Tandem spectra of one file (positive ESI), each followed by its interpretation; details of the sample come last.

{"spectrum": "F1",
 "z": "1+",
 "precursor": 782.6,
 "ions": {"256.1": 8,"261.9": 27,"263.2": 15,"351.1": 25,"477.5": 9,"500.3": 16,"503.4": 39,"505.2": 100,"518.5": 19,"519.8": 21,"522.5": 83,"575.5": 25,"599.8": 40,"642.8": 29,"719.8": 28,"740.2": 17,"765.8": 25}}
Ion formula probably C44H81NO8P+. It comes off at 5607 s. CE 35.

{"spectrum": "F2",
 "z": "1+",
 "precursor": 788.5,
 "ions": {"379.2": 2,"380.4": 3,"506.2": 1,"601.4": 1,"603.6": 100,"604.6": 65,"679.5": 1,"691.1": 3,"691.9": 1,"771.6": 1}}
Ion formula probably C42H79NO10P+. A better scan would help confirm this. It comes off at 5608 s. CE 35.

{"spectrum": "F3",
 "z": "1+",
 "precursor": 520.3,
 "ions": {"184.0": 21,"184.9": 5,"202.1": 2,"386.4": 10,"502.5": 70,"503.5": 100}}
Ion formula probably C26H51NO7P+. It comes off at 5608 s. CE 35.

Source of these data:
Listed for the study as a whole: food metagenome, blank sample
MS platform: LTQ-FT (Thermo Fisher Scientific)
This injection: organism: food metagenome; food: Bread
Study: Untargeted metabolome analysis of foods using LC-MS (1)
